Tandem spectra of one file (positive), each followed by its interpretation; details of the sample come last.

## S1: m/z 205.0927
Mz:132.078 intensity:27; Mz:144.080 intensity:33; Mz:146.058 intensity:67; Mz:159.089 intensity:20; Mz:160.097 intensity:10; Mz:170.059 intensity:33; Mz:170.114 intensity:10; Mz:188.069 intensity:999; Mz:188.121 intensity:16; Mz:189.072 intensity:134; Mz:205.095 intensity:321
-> Formula candidates: C9H12F3N2+, score 0.19; C9H14N2NaO2+, score 0.17. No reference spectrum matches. Eluted at 66 s.

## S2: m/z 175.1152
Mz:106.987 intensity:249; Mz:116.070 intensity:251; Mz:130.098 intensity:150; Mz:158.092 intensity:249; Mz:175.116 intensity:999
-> Tentative composition C8H16NO3+. The selected precursor is its M+1 isotope peak. (p = 0.61). Eluted at 91 s.

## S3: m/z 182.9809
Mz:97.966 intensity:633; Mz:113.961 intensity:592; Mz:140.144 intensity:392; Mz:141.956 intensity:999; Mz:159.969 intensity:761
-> Reads as inorganic or metal-containing ion. This scan alone may not settle the call. (p = 0.77). Eluted at 89 s.

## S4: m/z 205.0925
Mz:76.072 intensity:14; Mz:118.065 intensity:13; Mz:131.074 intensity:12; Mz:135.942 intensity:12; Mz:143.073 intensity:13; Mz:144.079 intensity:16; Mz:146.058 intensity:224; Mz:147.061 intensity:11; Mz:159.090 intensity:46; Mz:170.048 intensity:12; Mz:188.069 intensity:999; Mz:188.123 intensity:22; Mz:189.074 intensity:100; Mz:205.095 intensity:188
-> Formula candidates: C9H12F3N2+, score 0.28; C9H14N2NaO2+, score 0.16. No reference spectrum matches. Eluted at 79 s.

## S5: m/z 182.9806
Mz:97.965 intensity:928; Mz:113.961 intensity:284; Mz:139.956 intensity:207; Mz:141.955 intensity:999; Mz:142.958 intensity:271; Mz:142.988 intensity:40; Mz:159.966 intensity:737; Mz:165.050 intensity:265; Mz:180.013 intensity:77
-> Reads as inorganic or metal-containing ion. (p = 0.80). Eluted at 54 s.

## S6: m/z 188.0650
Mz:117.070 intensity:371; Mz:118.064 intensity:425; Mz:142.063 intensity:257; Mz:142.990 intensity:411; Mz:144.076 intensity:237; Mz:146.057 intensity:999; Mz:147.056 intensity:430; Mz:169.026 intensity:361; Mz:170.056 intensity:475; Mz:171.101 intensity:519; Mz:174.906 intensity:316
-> Neutral losses: H2O to 170.056, CO2 to 144.076. Formula: undetermined. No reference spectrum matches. Eluted at 68 s.

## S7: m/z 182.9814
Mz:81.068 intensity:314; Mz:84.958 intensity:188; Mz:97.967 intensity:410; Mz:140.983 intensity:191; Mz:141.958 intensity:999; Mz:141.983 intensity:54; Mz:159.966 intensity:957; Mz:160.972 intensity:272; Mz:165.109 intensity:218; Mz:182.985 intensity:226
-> Reads as inorganic or metal-containing ion. (p = 0.80). Eluted at 56 s.

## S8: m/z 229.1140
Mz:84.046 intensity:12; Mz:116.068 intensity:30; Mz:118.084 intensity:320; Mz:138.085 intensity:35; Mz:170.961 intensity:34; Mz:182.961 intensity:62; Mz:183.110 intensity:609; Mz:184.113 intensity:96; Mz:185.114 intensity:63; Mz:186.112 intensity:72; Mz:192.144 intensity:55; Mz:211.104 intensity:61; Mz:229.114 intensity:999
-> Neutral losses: H2O to 211.104, CH2O2 to 183.110. Formula: undetermined. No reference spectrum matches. Eluted at 93 s.

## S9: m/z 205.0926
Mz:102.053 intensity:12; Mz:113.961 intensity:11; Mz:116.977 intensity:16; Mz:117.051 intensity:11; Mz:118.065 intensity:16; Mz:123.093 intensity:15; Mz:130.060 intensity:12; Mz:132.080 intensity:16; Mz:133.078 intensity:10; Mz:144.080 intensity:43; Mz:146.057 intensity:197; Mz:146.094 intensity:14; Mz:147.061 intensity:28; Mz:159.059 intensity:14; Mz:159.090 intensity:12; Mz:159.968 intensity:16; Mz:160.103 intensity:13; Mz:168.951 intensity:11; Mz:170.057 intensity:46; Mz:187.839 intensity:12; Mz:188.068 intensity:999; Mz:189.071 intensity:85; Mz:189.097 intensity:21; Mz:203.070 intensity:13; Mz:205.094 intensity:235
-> Formula candidates: C9H14N2NaO2+, score 0.08. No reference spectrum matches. Eluted at 77 s.

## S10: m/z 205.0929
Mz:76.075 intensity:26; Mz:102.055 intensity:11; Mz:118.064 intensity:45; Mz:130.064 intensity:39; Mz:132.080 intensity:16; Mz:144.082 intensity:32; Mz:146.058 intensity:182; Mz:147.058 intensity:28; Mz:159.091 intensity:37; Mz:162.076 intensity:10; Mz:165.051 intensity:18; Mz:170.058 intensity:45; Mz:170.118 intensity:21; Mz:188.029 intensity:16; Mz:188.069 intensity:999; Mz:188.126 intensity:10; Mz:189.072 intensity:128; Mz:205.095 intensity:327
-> Formula candidates: C9H14N2NaO2+, score 0.22; C9H12F3N2+, score 0.20. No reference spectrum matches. Eluted at 80 s.

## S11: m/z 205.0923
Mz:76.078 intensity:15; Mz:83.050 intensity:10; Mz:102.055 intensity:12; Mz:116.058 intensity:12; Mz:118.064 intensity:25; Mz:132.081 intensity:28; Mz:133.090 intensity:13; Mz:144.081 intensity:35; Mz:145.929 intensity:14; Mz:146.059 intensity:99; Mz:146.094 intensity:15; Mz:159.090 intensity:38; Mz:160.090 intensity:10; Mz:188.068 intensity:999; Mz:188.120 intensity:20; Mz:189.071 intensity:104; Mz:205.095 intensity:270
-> Formula candidates: C9H14N2NaO2+, score 0.11. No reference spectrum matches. Eluted at 63 s.

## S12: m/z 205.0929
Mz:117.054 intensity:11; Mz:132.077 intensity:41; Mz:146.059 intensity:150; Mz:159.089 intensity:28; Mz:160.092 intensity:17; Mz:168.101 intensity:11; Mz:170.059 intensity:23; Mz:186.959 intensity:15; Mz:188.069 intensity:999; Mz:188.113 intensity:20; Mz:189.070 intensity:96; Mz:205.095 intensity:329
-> Formula candidates: C9H12F3N2+, score 0.30; C9H14N2NaO2+, score 0.12. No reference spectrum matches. Eluted at 64 s.

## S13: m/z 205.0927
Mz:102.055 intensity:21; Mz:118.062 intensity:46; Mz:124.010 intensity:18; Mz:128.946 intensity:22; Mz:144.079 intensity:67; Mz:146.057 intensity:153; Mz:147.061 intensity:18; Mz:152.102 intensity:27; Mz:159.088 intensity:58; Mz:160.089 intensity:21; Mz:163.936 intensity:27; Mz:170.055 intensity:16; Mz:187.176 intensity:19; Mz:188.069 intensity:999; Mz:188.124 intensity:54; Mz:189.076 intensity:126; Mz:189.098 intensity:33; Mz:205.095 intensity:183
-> Formula candidates: C9H14N2NaO2+, score 0.09. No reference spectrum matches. Eluted at 73 s.

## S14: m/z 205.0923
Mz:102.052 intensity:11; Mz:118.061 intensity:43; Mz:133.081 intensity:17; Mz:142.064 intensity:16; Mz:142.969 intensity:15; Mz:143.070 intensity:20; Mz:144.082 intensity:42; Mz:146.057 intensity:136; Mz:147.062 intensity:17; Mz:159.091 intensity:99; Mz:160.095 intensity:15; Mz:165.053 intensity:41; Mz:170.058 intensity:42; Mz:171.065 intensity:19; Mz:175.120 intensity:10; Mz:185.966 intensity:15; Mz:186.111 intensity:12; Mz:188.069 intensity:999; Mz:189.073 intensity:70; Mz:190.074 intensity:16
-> Formula candidates: C9H12F3N2+, score 0.19; C9H14N2NaO2+, score 0.09. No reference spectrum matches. Eluted at 76 s.

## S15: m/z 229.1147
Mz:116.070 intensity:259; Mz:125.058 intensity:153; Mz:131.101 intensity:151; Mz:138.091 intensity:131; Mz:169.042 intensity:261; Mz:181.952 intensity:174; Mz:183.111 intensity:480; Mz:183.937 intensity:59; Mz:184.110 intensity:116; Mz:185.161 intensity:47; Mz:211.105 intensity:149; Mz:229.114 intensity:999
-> Neutral losses: H2O to 211.105. Fragments with one fitting formula: 116.070 C5H10NO2+. Formula: undetermined. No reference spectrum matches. Eluted at 64 s.

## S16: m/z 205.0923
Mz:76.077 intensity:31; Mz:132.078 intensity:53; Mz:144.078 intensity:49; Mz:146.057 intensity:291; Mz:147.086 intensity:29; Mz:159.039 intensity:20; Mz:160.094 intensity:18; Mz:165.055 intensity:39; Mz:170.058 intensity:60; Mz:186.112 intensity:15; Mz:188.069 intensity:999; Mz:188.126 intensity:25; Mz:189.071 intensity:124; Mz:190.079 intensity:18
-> Formula candidates: C9H12F3N2+, score 0.20; C9H14N2NaO2+, score 0.09. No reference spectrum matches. Eluted at 72 s.

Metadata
Sample origin: Homo sapiens
Instrument: maXis
Preparation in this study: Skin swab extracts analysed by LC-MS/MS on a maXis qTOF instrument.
Sample metadata: material: skin swab extract
Dataset: skin swabs
